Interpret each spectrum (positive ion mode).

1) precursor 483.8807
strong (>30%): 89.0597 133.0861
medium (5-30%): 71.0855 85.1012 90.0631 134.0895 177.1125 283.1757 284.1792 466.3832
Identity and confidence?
Small ions: 89.0597 C4H9O2+, 85.1012 C6H13+, 71.0855 C5H11+. Often a marker: 89.0597 (polyethylene glycol unit); isomers are possible. No confident formula. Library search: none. The spectrum may be mixed. It comes off at 12.9 min. Collision energy 35.

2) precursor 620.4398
strong (>30%): 89.0598 [C4H9O2+] 133.0860 491.2851 [C24H43O10+] 603.4116 [C32H59O10+ (loss of NH3)] 620.4416 [precursor]
medium (5-30%): 121.0650 [C8H9O+] 163.1109 [C11H15O+] 227.2012 [C14H27O2+] 250.7605 388.4213
What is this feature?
Likely formula C32H58O10 ([M+NH4]+, ion C32H62NO10+). Confidence 0.90. It comes off at 12.9 min. Collision energy 35.
Structure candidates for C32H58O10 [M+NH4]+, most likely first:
  Igepal CA, CC(C)(C)CC(C)(C)c1ccc(OCCOCCOCCOCCOCCOCCOCCOCCOCCO)cc1, p=0.28
  CCCCCCCCc1ccc(OCCOCCOCCOCCOCCOCCOCCOCCOCCO)cc1, p=0.17
  CCCCCCCCc1ccccc1OCCOCCOCCOCCOCCOCCOCCOCCOCCO, p=0.03
  not listed, p=0.52

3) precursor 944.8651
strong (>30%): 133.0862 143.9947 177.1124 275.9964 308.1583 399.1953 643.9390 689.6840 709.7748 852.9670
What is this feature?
Best ion formula, uncertain: C60H114NO6+. It comes off at 12.9 min. Collision energy 35.

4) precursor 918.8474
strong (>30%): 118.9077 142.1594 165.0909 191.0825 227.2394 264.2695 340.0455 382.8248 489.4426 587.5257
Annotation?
Best ion formula, uncertain: C58H112NO6+. This scan alone may not settle the call. It comes off at 12.9 min. Collision energy 35.

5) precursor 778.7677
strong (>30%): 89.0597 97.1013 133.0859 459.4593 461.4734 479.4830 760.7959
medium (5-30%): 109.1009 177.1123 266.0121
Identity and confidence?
Small ions: 109.1009 C8H13+, 97.1013 C7H13+, 89.0597 C4H9O2+. Often a marker: 89.0597 (polyethylene glycol unit); isomers are possible. No confident formula. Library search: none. The spectrum may be mixed. It comes off at 12.9 min. Collision energy 35.

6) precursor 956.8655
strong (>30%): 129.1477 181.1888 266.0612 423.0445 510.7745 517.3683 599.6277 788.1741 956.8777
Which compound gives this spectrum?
Best ion formula, uncertain: C61H114NO6+. It comes off at 12.9 min. Collision energy 35.

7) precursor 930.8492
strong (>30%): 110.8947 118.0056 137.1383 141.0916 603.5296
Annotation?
Best ion formula, uncertain: C59H112NO6+. It comes off at 13.0 min. Collision energy 35.

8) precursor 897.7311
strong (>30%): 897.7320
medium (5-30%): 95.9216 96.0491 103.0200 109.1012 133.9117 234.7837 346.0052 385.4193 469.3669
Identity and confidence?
Best ion formula, uncertain: C55H102KO6+. Another ion of the same compound would help confirm this. It comes off at 13.0 min. Collision energy 35.

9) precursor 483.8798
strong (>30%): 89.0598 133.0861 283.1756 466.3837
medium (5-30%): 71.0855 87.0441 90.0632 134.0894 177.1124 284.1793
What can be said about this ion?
Small ions: 89.0598 C4H9O2+, 87.0441 C4H7O2+, 71.0855 C5H11+. Often a marker: 89.0598 (polyethylene glycol unit); isomers are possible. No confident formula. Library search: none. The spectrum may be mixed. It comes off at 13.0 min. Collision energy 35.

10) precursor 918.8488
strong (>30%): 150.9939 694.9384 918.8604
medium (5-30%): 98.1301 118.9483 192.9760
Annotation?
Best ion formula, uncertain: C58H112NO6+. This scan alone may not settle the call. It comes off at 13.0 min. Collision energy 35.

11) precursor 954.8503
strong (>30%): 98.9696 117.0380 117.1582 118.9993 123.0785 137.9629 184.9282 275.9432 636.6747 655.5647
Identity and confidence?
Likely formula C61H108O6 ([M+NH4]+, ion C61H112NO6+). It comes off at 13.0 min. Collision energy 35.

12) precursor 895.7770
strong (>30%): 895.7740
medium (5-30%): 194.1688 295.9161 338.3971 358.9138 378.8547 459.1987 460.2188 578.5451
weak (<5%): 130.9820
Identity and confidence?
Best ion formula, uncertain: C58H103O6+. This scan alone may not settle the call. It comes off at 13.0 min. Collision energy 35.

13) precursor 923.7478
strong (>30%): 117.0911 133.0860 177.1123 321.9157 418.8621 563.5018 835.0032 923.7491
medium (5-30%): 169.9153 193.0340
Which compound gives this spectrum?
Best ion formula, uncertain: C57H104KO6+. Another ion of the same compound would help confirm this. The spectrum may be mixed. It comes off at 13.0 min. Collision energy 35.

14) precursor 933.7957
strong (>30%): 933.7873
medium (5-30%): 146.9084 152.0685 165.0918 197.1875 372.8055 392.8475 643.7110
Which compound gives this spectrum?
Best ion formula, uncertain: C61H105O6+. This scan alone may not settle the call. The spectrum may be mixed. It comes off at 13.0 min. Collision energy 35.

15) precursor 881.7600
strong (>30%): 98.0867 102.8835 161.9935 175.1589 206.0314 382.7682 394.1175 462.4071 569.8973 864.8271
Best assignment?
The ion is C55H102NaO6+. Another ion of the same compound would help confirm this. Much of the strong signal is not assigned to this ion. It comes off at 13.0 min. Collision energy 35.

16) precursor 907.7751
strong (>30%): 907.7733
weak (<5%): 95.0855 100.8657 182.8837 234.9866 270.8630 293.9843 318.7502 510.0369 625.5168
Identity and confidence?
Best ion formula, uncertain: C59H103O6+. This scan alone may not settle the call. It comes off at 13.0 min. Collision energy 35.

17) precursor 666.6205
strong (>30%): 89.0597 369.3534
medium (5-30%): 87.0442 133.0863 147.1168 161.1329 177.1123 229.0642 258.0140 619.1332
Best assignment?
The ion is C45H80NO2+. The spectrum may be mixed. It comes off at 13.0 min. Collision energy 35.

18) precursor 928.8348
strong (>30%): 599.5075 601.5211 [C39H69O4+] 603.5373 [C39H71O4+] 605.5521 [C39H73O4+] 627.5350 [C41H71O4+] 629.5529 [C41H73O4+] 631.5673 [C41H75O4+]
medium (5-30%): 95.0856 [C7H11+] 109.1014 [C8H13+] 868.6067
Best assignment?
Best ion formula, uncertain: C59H110NO6+. It comes off at 13.0 min. Collision energy 35.

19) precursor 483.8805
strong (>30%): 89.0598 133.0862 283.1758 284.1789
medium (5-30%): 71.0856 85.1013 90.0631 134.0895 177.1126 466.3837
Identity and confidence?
Small ions: 89.0598 C4H9O2+, 85.1013 C6H13+, 71.0856 C5H11+. Often a marker: 89.0598 (polyethylene glycol unit); isomers are possible. No confident formula. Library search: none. The spectrum may be mixed. It comes off at 13.0 min. Collision energy 35.

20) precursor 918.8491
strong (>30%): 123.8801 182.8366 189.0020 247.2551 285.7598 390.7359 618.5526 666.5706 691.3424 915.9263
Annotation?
The ion is C58H112NO6+. This scan alone may not settle the call. Much of the strong signal is not assigned to this ion. It comes off at 13.0 min. Collision energy 35.

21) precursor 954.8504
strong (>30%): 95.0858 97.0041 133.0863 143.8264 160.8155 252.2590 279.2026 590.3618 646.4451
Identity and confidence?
Best ion formula, uncertain: C61H112NO6+. It comes off at 13.0 min. Collision energy 35.

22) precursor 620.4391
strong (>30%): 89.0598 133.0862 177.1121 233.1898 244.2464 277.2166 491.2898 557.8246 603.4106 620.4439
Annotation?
Neutral losses: NH3 to 603.4106. Small ions: 89.0598 C4H9O2+. Often a marker: 89.0598 (polyethylene glycol unit); isomers are possible. No confident formula. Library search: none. It comes off at 13.1 min. Collision energy 35.

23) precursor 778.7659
strong (>30%): 89.0597 133.0860 177.1130 521.4948 [C34H65O3+]
medium (5-30%): 97.1014 [C7H13+] 117.0910 [C6H13O2+] 263.7940 366.7390 644.9095 684.7627
Annotation?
Best ion formula, uncertain: C50H100NO4+. Another ion of the same compound would help confirm this. Confidence 0.54. The spectrum may be mixed. It comes off at 13.1 min. Collision energy 35.

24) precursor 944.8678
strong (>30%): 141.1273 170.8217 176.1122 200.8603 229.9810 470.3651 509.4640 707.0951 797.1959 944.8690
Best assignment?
Best ion formula, uncertain: C60H114NO6+. This scan alone may not settle the call. Much of the strong signal is not assigned to this ion. It comes off at 13.1 min. Collision energy 35.

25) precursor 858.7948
strong (>30%): 133.0860 575.5038 [C37H67O4+] 601.5209 [C39H69O4+]
medium (5-30%): 177.1124 294.3391 429.3758 454.8163 602.4895 [C38H66O5+•] 678.7853 737.0221
What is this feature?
Best ion formula, uncertain: C55H104NO5+. It comes off at 13.1 min. Collision energy 35.

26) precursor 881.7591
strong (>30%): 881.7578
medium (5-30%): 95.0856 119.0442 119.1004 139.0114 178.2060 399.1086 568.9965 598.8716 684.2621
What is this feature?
The ion is C55H102NaO6+. This scan alone may not settle the call. It comes off at 13.1 min. Collision energy 35.

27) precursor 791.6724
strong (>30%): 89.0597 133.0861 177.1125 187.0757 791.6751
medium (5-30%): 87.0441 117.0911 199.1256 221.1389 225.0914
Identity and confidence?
Small ions: 117.0911 C6H13O2+, 89.0597 C4H9O2+, 87.0441 C4H7O2+. Often a marker: 89.0597 (polyethylene glycol unit); isomers are possible. No confident formula. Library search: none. The spectrum may be mixed. It comes off at 13.1 min. Collision energy 35.

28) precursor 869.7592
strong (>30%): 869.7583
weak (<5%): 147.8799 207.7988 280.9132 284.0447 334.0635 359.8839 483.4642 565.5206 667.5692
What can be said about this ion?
Best ion formula, uncertain: C56H101O6+. This scan alone may not settle the call. It comes off at 13.1 min. Collision energy 35.

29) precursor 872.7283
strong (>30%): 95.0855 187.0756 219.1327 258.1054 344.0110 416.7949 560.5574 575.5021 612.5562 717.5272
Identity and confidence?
Small ions: 95.0855 C7H11+. No confident formula. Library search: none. It comes off at 13.1 min. Collision energy 35.

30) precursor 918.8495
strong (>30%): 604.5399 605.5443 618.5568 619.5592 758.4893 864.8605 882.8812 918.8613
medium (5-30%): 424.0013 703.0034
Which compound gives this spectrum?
Best ion formula, uncertain: C58H112NO6+. It comes off at 13.1 min. Collision energy 35.

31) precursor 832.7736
strong (>30%): 89.0597 133.0861 142.1291 177.1122 186.8498 245.7481 292.7543 313.3098 [C20H41O2+] 575.5056 [C37H67O4+] 650.7089
Identity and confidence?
Likely formula C53H98O5 ([M+NH4]+, ion C53H102NO5+). Class: Glycerolipids. This scan alone may not settle the call. Confidence 0.79. The spectrum may be mixed. It comes off at 13.1 min. Collision energy 35.

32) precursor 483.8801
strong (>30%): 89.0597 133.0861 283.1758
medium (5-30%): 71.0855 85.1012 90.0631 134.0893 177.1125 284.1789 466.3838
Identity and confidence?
Small ions: 89.0597 C4H9O2+, 85.1012 C6H13+, 71.0855 C5H11+. Often a marker: 89.0597 (polyethylene glycol unit); isomers are possible. No confident formula. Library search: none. The spectrum may be mixed. It comes off at 13.1 min. Collision energy 35.

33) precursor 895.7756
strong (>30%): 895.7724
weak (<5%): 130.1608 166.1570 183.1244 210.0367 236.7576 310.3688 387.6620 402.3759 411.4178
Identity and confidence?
Best ion formula, uncertain: C58H103O6+. This scan alone may not settle the call. It comes off at 13.1 min. Collision energy 35.

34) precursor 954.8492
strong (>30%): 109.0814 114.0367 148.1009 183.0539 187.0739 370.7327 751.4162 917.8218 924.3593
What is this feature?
Best ion formula, uncertain: C61H112NO6+. It comes off at 13.1 min. Collision energy 35.

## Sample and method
Sample origin: Homo sapiens
Instrument: Obitrap ID-X Tribrid
This injection: method: reversed-phase C18, positive ESI, lipidomics; clinical group: deceased body donor; time: 219 days post-mortem; decomposition stage: Skeletonised; material: tibial bone
Study: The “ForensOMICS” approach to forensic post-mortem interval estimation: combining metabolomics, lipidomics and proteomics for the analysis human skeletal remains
